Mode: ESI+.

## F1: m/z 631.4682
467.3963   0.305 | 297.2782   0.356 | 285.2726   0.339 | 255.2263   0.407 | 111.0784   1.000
Composition C37H68KO5+; not identified further. This ion alone may not settle the call. Observed at 317 s. CE 20.

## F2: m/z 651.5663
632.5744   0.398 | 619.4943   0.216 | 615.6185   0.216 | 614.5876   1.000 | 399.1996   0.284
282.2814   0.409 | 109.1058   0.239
Composition C39H75N2O5+; not identified further. This ion alone may not settle the call. Much of the strong signal is not assigned to this ion. Observed at 318 s. CE 20.

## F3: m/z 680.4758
664.4517   0.236 | 663.4458   0.574 | 608.4020   0.098 | 608.3626   0.104 | 607.3896   0.559 "C38H56O4P+ loss of C4H11N"
555.3531   0.060 | 552.3272   0.079 "C33H47NO4P+" | 551.3272   0.548 "C34H48O4P+" | 496.5060   0.099 | 496.2656   0.474
495.2634   1.000 "C30H40O4P+" | 441.2069   0.079 | 440.2104   0.067 | 440.1869   0.075 | 439.2138   0.217
439.1863   0.219 | 383.1475   0.086 | 327.0801   0.104
Best ion formula, uncertain: C42H67NO4P+. Class: Organic phosphoric acids and derivatives. Observed at 314 s. CE 20.

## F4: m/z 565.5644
565.5626   0.121 "precursor" | 327.3502   0.049 | 327.3342   0.159 | 311.3064   0.261 "C19H39N2O+" | 310.3153   1.000
310.2993   0.251 | 309.3272   0.300 "C20H41N2+" | 309.3118   0.075 | 300.2960   0.048 | 299.3082   0.124
283.2814   0.092 | 282.2778   0.795 "C18H36NO+" | 281.2981   0.182
Composition C36H73N2O2+; not identified further. This scan alone may not settle the call. Observed at 319 s. CE 20.

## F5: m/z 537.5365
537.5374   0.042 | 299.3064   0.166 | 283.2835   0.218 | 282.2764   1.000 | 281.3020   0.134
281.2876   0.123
Composition C34H69N2O2+; not identified further. This scan alone may not settle the call. Observed at 290 s. CE 20.

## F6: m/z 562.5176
324.2933   0.161 | 324.2788   0.081 | 307.2865   0.188 | 306.2793   1.000 "C20H36NO+" | 282.2813   0.045
A weak lead: Cer 36:3;O2, C36H67NO3, [M+H]+. This scan alone may not settle the call. Observed at 297 s. CE 20.

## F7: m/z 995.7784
978.7552   0.045 "C57H105NO9P+ loss of NH3" | 577.5097   0.071 | 576.5062   0.445 | 575.5035   1.000 | 307.2817   0.235
306.2790   0.981 "C20H36NO+"
Ion C57H108N2O9P+, likely [M+NH4]+ of C57H104NO9P; structure open. Class: Glycerophospholipids. Observed at 353 s. CE 20.
Possible structures for C57H104NO9P [M+NH4]+ (probability): 30% CCCCCC=CCC=CCCCCCCCC(=O)NCCOP(=O)(O)OCC(COC(=O)CCCCCCCCCCCCCCC)OC(=O)CCCCCCCC=CCC=CCCCCC; 23% CCCCCC=CCC=CCCCCCCCC(=O)NCCOP(=O)(O)OCC(COC(=O)CCCCCCCC=CCC=CCCCCC)OC(=O)CCCCCCCCCCCCCCC; 47% other

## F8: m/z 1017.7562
601.5074   0.050 | 600.5048   0.271 | 600.4711   0.055 | 599.5035   0.686 | 598.4882   0.467
597.5046   0.316 | 597.4843   0.629 | 307.2808   0.228 | 306.2770   1.000 "C20H36NO+" | 305.2674   0.142
304.2632   0.556 "C20H34NO+"
Ion C59H106N2O9P+, likely [M+NH4]+ of C59H102NO9P; structure open. Observed at 325 s. CE 20.
Possible structures for C59H102NO9P [M+NH4]+ (probability): 23% CCC=CCC=CCC=CCCCCCCCC(=O)OCC(COP(=O)(O)OCCNC(=O)CCCCCCCC=CCC=CCCCCC)OC(=O)CCCCCCCC=CCC=CCCCCC; 77% other

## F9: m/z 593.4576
399.4035   0.045 | 244.2198   0.059 | 195.0643   0.448 "C10H11O4+" | 177.0547   1.000 "C10H9O3+" | 149.1301   0.049
149.1223   0.069 | 145.0281   0.102 "C9H5O2+"
Best ion formula, uncertain: C39H61O4+. Observed at 326 s. CE 20.

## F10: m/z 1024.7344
1024.7341   1.000 "precursor" | 1005.8143   0.106 | 720.4536   0.231 "C38H68NNaO8P+" | 719.4584   0.308 "C39H69NaO8P+" | 623.4807   0.097
622.5013   0.173 | 621.4844   0.433 | 601.5072   0.082 | 600.5042   0.130 | 573.5115   0.073
427.2424   0.081 | 426.2503   0.199 | 426.2336   0.516 | 426.2070   0.076 | 328.2656   0.097 "C22H34NO+"
328.2513   0.079 | 307.2791   0.071 | 120.9687   0.081 "C2H2O4P+"
Tentatively CCCCCC=CCC=CCC=CCC=CCCCCCCCCCCCC(=O)OCC(COP(=O)(O)OCCNC(=O)CCCCCCCC=CCC=CCCCCC)OC(=O)CCCCCCC or a related isomer (C59H104NO9P, [M+Na]+). Class: Glycerophospholipids. This ion alone may not settle the call. Observed at 343 s. CE 20.

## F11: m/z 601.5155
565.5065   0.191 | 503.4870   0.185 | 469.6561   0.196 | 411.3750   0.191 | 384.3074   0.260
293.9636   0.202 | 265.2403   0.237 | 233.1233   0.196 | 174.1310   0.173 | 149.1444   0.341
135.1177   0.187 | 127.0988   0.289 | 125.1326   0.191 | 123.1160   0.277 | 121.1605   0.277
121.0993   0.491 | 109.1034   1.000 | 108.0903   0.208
Small ions: 135.1177 C10H15+, 125.1326 C9H17+. No formula scored well. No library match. Observed at 325 s. CE 20.

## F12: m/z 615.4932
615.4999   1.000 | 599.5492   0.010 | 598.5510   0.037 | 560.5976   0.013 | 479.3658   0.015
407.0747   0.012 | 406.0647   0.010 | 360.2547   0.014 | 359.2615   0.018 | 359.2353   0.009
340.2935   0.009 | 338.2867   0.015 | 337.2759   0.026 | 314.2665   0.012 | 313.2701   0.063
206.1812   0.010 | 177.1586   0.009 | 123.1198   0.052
Composition C37H68NaO5+; not identified further. This ion alone may not settle the call. Observed at 314 s. CE 20.

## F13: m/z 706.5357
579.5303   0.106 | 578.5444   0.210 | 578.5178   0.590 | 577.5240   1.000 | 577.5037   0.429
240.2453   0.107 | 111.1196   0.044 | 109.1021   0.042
Composition C38H77NO8P+; not identified further. Observed at 263 s. CE 20.

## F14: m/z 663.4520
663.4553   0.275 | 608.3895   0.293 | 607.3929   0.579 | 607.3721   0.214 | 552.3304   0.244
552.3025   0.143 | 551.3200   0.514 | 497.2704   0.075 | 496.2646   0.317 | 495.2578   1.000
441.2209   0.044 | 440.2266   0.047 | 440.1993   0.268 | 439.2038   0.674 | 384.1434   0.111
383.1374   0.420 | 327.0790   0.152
Best ion formula, uncertain: C42H64O4P+. This ion alone may not settle the call. Much of the strong signal is not assigned to this ion. Observed at 315 s. CE 20.

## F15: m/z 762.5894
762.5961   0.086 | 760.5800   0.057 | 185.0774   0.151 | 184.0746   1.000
Likely the lipid PC 34:1 (C42H82NO8P, [M+H]+). The selected precursor is its M+2 isotope peak. Observed at 271 s. CE 20.

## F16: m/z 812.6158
184.0730   1.000 "C5H15NO4P+"
Ion C46H87NO8P+, likely [M+H]+ of C46H86NO8P; structure open. Class: Glycerophospholipids. Observed at 282 s. CE 20.

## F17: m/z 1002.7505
601.4927   0.055 "C35H70O5P+" | 600.5058   0.421 | 599.5019   0.881 "C39H67O4+" | 307.2826   0.222 | 306.2785   1.000 "C20H36NO+"
Ion C59H105NO9P+, likely [M+H]+ of C59H104NO9P; structure open. Class: Glycerophospholipids. Observed at 341 s. CE 20.
Possible structures for C59H104NO9P [M+H]+ (probability): 30% CCCCCC=CCC=CCCCCCCCC(=O)NCCOP(=O)(O)OCC(COC(=O)CCCCCCCC=CCC=CCCCCC)OC(=O)CCCCCCCC=CCC=CCCCCC; 6% CCCC=CCC=CCCCCCCCC(=O)OCC(COP(=O)(O)OCCNC(=O)CCCCCCCC=CCC=CCCCCC)OC(=O)CCCCCCCCCC=CCC=CCCCCC; 64% other

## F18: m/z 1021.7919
1005.7740   0.073 | 1004.7765   0.046 | 603.5265   0.086 | 602.5216   0.501 | 601.5184   1.000
600.5079   0.330 | 599.5044   0.733 | 309.2981   0.179 | 308.2932   0.729 "C20H38NO+" | 307.2827   0.193
306.2795   0.986 "C20H36NO+"
Ion C59H110N2O9P+, likely [M+NH4]+ of C59H106NO9P; structure open. Class: Glycerophospholipids. Observed at 357 s. CE 20.
Possible structures for C59H106NO9P [M+NH4]+ (probability): 18% CCCCCC=CCC=CCCCCCCCC(=O)NCCOP(=O)(O)OCC(COC(=O)CCCCCCCC=CCCCCCCCC)OC(=O)CCCCCCCC=CCC=CCCCCC; 82% other

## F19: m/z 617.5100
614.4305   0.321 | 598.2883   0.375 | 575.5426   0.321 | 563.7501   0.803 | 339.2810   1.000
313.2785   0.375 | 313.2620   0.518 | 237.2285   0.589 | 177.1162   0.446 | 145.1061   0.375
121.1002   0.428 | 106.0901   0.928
Composition C37H70NaO5+; not identified further. This ion alone may not settle the call. Observed at 336 s. CE 20.

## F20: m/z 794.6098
794.6140   1.000 "precursor" | 766.0078   0.006 | 738.6671   0.005 | 701.2630   0.007 | 614.5667   0.007
588.0181   0.006 | 547.0716   0.007 | 534.4166   0.005 "C30H57NNaO5+" | 484.3035   0.025 | 263.2383   0.005 "C18H31O+"
Likely the lipid HexCer 38:1;O3 (C44H85NO9, [M+Na]+). This ion alone may not settle the call. Observed at 290 s. CE 20.

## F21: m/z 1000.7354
1000.7264   1.000 "precursor" | 696.4778   0.101 | 695.4779   0.579 "C41H69NaO5P+" | 599.5000   0.077 | 598.4931   0.156
597.4947   0.157 | 597.4766   0.392 | 578.4943   0.095 | 577.5034   0.091 | 576.5076   0.217
575.4987   0.204 | 427.2331   0.247 | 426.2397   0.793 | 308.2911   0.067 "C18H39NNaO+" | 308.2663   0.182
306.2865   0.172 | 306.2731   0.093 | 235.1611   0.307
Tentatively CCCCCC=CCC=CCCCCCCCCCC(=O)OCC(COP(=O)(O)OCCNC(=O)CCCCCCCC=CCC=CCCCCC)OC(=O)CCCCCCCCCCCCC or a related isomer (C57H104NO9P, [M+Na]+). Class: Glycerophospholipids. This ion alone may not settle the call. Observed at 353 s. CE 20.

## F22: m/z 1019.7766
601.5109   0.109 | 600.5066   0.438 | 599.5029   0.966 | 307.2816   0.248 | 306.2797   1.000 "C20H36NO+"
Ion C59H108N2O9P+, likely [M+NH4]+ of C59H104NO9P; structure open. Class: Glycerophospholipids. Observed at 340 s. CE 20.
Possible structures for C59H104NO9P [M+NH4]+ (probability): 30% CCCCCC=CCC=CCCCCCCCC(=O)NCCOP(=O)(O)OCC(COC(=O)CCCCCCCC=CCC=CCCCCC)OC(=O)CCCCCCCC=CCC=CCCCCC; 3% CCCC=CCC=CCCCCCCCC(=O)OCC(COP(=O)(O)OCCNC(=O)CCCCCCCC=CCC=CCCCCC)OC(=O)CCCCCCCCCC=CCC=CCCCCC; 3% CCCCCC=CCC=CCC=CCCCCCCC(=O)OCC(COP(=O)(O)OCCNC(=O)CCCCCCCC=CCC=CCCCCC)OC(=O)CCCCC=CCCCCCCCCC; 64% other

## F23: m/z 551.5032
257.2378   0.899 | 241.2536   0.201 "C16H33O+" | 239.2358   0.196 "C16H31O+" | 151.1438   0.110 | 137.1298   0.096
134.1133   0.096 | 124.1189   0.115 | 121.1059   0.115 | 111.1165   1.000 "C8H15+" | 109.1056   0.224
109.1011   0.124 "C8H13+"
Best ion formula, uncertain: C35H67O4+. Observed at 335 s. CE 20.
Possible structures for C35H66O4 [M+H]+ (probability): 11% artemoin A, CCCCCCCCCCC(O)C(O)CCCCCCCCCCCCCCCCCCC1=CC(C)OC1=O; 3% artemoin B, CCCCCCCCCCCCC(O)C(O)CCCCCCCCCCCCCCCCC1=CC(C)OC1=O; 86% other

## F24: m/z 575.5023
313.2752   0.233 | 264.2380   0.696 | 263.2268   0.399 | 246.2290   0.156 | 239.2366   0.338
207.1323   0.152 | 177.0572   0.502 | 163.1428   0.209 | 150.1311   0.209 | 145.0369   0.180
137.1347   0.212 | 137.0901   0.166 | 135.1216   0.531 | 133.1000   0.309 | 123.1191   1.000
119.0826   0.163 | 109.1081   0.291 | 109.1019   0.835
Best ion formula, uncertain: C37H67O4+. Observed at 319 s. CE 20.

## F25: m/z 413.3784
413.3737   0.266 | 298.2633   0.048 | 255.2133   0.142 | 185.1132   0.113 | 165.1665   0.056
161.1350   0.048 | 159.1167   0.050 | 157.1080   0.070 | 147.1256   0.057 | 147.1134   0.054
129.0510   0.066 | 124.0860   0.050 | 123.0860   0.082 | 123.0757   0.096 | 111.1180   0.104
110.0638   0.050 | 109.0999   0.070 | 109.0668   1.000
Best ion formula, uncertain: C29H49O+. Much of the strong signal is not assigned to this ion. Observed at 265 s. CE 20.

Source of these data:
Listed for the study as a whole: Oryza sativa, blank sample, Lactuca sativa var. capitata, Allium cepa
MS platform: Waters Xevo G2 Q-Tof
Sample metadata: tissue: Endosperm; organism: Triticum aestivum; cultivar: Norin 61
Title: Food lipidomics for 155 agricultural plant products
